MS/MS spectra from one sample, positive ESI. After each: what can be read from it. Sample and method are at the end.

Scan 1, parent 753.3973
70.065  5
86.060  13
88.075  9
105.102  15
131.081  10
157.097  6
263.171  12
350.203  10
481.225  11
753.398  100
Small ions: 131.081 C5H11N2O2+, 105.102 C4H13N2O+, 88.075 C4H10NO+, 86.060 C4H8NO+, 70.065 C4H8N+. RT 3.4 min.

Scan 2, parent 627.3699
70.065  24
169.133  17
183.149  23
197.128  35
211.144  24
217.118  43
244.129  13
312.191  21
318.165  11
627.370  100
[M+H]+ of C29H50N6O9; a weak lead is CCC(C)C(NC(=O)C1CCCN1C(=O)C(N)C(C)C)C(=O)NC(C(=O)N1CCCC1C(=O)NC(C(=O)O)C(C)O)C(C)O or something close to it. RT 3.4 min.
Possible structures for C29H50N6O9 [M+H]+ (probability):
CCC(C)C(NC(=O)C1CCCN1C(=O)C(N)C(C)C)C(=O)NC(C(=O)N1CCCC1C(=O)NC(C(=O)O)C(C)O)C(C)O, p=0.12
CC(C)CC(NC(=O)C1CCCN1C(=O)C(N)C(C)C)C(=O)NC(C(=O)N1CCCC1C(=O)NC(C(=O)O)C(C)O)C(C)O (in silico), p=0.03
other, p=0.85
Peak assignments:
70.065 C4H8N+
169.133 C9H17N2O+
197.128 C10H17N2O2+
211.144 C11H19N2O2+
244.129 C10H18N3O4+
312.191 C15H26N3O4+
318.165 C13H24N3O6+
627.370 precursor

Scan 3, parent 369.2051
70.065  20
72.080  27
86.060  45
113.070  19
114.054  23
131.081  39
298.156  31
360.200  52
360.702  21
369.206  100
Small ions: 131.081 C5H11N2O2+, 114.054 C5H8NO2+, 113.070 C5H9N2O+, 86.060 C4H8NO+, 72.080 C4H10N+, 70.065 C4H8N+. RT 3.4 min.

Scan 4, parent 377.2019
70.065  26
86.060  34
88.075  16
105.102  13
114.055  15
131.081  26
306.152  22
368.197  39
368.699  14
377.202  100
Small ions: 131.081 C5H11N2O2+, 114.055 C5H8NO2+, 105.102 C4H13N2O+, 88.075 C4H10NO+, 86.060 C4H8NO+, 70.065 C4H8N+. RT 3.4 min.

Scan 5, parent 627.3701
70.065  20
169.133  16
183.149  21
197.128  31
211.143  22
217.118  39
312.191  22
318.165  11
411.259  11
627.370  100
[M+H]+ of C29H50N6O9; a weak lead is CCC(C)C(NC(=O)C1CCCN1C(=O)C(N)C(C)C)C(=O)NC(C(=O)N1CCCC1C(=O)NC(C(=O)O)C(C)O)C(C)O or something close to it. Class: Polypeptides. RT 3.4 min.
Possible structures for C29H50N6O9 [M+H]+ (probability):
CCC(C)C(NC(=O)C1CCCN1C(=O)C(N)C(C)C)C(=O)NC(C(=O)N1CCCC1C(=O)NC(C(=O)O)C(C)O)C(C)O, p=0.12
CC(C)CC(NC(=O)C1CCCN1C(=O)C(N)C(C)C)C(=O)NC(C(=O)N1CCCC1C(=O)NC(C(=O)O)C(C)O)C(C)O (in silico), p=0.03
other, p=0.85
Peak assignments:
70.065 C4H8N+
169.133 C9H17N2O+
197.128 C10H17N2O2+
211.143 C11H19N2O2+
217.118 C9H17N2O4+
312.191 C15H26N3O4+
318.165 C13H24N3O6+
627.370 precursor

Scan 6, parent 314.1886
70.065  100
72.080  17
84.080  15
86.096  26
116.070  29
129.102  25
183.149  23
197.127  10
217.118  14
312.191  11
Candidate ion formulas, none certain: C15H28N3O2S+ (71% of fragment height). Small ions: 129.102 C6H13N2O+, 116.070 C5H10NO2+, 86.096 C5H12N+, 84.080 C5H10N+, 72.080 C4H10N+, 70.065 C4H8N+. RT 3.4 min.

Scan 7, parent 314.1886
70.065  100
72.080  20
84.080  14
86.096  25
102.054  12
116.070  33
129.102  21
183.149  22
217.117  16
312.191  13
Candidate ion formulas, none certain: C15H28N3O2S+ (76% of fragment height). Small ions: 129.102 C6H13N2O+, 116.070 C5H10NO2+, 102.054 C4H8NO2+, 86.096 C5H12N+, 84.080 C5H10N+, 72.080 C4H10N+, 70.065 C4H8N+. RT 3.4 min.

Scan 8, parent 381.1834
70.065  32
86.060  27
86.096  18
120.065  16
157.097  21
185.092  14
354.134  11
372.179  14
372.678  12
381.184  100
Candidate ion formulas, none certain: C19H29N2O4S+ (77% of fragment height). Small ions: 120.065 C4H10NO3+, 86.096 C5H12N+, 86.060 C4H8NO+, 70.065 C4H8N+. RT 3.4 min.

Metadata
Organism: Burkholderia
Acquired on: impact
Time: 48 h
Medium: LB
Strain: Burkholderia thailandensis E264
Extract: solid-phase extraction
Dataset: Burkholderia trimethoprim LB
MassIVE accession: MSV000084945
